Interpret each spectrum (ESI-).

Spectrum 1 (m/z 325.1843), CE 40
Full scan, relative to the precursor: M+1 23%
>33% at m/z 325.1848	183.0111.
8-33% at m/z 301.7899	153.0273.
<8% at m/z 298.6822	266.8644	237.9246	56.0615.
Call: Composition C18H29O3S-; not identified further. A better scan would help confirm this. Elutes at 1.5 min.

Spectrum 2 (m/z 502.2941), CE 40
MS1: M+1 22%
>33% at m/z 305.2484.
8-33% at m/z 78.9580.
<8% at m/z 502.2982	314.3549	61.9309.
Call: Likely formula C25H46NO7P ([M-H]-, ion C25H45NO7P-). Class: Glycerophospholipids. (p = 0.81). Elutes at 1.6 min.
Peak assignments: 502.2982 = C25H45NO7P- precursor; 305.2484 = C20H33O2- loss of C5H12NO5P; 78.9580 = O3P-

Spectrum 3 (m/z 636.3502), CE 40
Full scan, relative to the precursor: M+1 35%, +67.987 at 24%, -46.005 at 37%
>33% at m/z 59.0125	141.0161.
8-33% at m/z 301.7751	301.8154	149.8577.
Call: Ion formula probably C30H55NO11P-. This ion alone may not settle the call. Some main peaks are unassigned, so the spectrum may be mixed. Elutes at 1.6 min.

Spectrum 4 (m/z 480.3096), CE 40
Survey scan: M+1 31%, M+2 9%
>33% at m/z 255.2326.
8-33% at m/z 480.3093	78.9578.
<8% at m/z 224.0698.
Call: Likely formula C23H48NO7P ([M-H]-, ion C23H47NO7P-). Class: Glycerophospholipids. (p = 0.99). Elutes at 1.6 min.
Peak assignments: 480.3093 = C23H47NO7P- precursor; 255.2326 = C16H31O2-; 224.0698 = C7H15NO5P-
Possible structures for C23H48NO7P [M-H]- (probability): CCCCCCCCCCCCCCCC(=O)OCC(O)COP(=O)(O)OCCN(C)C 0.30; none of these 0.70

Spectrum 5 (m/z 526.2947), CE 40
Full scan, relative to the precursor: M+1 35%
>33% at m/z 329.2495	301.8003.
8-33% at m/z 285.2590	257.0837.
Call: Composition C27H45NO7P-; not identified further. Elutes at 1.5 min.

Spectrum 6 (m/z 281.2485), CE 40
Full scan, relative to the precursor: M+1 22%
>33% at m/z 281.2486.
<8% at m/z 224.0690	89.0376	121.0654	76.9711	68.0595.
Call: Ion formula probably C18H33O2-. A better scan would help confirm this. Elutes at 1.6 min.

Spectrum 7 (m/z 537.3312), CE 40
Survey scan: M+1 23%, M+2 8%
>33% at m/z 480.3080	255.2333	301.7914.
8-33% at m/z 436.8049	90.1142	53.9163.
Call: Likely formula C25H51N2O8P ([M-H]-, ion C25H50N2O8P-). Class: Glycerophospholipids. A better scan would help confirm this. (p = 0.78). Elutes at 1.6 min.
Peak assignments: 480.3080 = C23H47NO7P- loss of C2H3NO; 255.2333 = C16H31O2-
Possible structures for C25H51N2O8P [M-H]- (probability): CCCCCCCCCCCCCCCC(=O)OCC(COP(=O)(O)OCCN(C)C)OC(=O)NC (in silico) 0.11; none of these 0.89

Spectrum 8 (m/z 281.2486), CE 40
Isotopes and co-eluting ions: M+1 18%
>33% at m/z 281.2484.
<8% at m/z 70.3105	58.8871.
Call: Ion formula probably C18H33O2-. A better scan would help confirm this. Elutes at 1.6 min.

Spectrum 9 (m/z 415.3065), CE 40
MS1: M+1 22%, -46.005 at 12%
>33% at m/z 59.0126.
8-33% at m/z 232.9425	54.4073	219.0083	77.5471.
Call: Ion formula probably C23H43O6-. A better scan would help confirm this. Elutes at 1.5 min.

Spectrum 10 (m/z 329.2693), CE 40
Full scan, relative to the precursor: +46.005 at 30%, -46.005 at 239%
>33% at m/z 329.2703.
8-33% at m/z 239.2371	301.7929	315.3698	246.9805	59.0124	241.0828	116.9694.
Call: Ion formula probably C19H37O4-. A better scan would help confirm this. Elutes at 1.7 min.

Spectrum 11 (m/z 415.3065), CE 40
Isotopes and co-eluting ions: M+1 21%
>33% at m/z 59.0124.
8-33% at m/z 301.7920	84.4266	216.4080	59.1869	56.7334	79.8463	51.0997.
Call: Ion formula probably C23H43O6-. A better scan would help confirm this. Some main peaks are unassigned, so the spectrum may be mixed. Elutes at 1.6 min.

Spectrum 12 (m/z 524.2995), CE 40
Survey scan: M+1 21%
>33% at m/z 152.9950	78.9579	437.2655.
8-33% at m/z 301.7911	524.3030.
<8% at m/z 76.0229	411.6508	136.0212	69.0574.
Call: A weak lead: LPS 18:0, C24H48NO9P, [M-H]-. A better scan would help confirm this. (p = 0.60). Elutes at 1.6 min.
Peak assignments: 524.3030 = C24H47NO9P- precursor; 437.2655 = C21H42O7P- loss of C3H5NO2; 152.9950 = C3H6O5P-

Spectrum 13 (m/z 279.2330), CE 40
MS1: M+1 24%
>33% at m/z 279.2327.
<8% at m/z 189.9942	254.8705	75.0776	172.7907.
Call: Ion formula probably C18H31O2-. Elutes at 1.5 min.

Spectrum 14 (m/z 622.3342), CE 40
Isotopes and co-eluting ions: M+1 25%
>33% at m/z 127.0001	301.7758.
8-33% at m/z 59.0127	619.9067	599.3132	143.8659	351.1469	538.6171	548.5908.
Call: Ion formula probably C27H54NNaO11P-. This ion alone may not settle the call. Elutes at 1.6 min.

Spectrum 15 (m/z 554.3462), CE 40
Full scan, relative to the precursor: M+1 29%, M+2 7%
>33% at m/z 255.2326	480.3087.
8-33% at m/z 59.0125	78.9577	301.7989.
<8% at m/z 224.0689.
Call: Probably LPC 16:0, C24H50NO7P, as [M+CH3COO]-. (p = 0.75). Elutes at 1.7 min.
Peak assignments: 480.3087 = C23H47NO7P- loss of C3H6O2; 255.2326 = C16H31O2-; 224.0689 = C7H15NO5P-

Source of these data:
Sample origin: Homo sapiens; Rickettsia parkeri
Acquired on: Thermo Q Exactive HF hybrid Orbitrap
Study design: Human A549 lung cells were infected with the obligate intracellular bacterium Rickettsia parkeri or mock-infected, and analysed by metabolomics and lipidomics after 4 days. The aim was to find host metabolic pathways depleted in infected cells that match pathways predicted to be lost in Rickettsiaceae.
Time: 4 days
Strain: A549
Treatment: Rickettsia parkeri infection
Material: A549 cells
Project: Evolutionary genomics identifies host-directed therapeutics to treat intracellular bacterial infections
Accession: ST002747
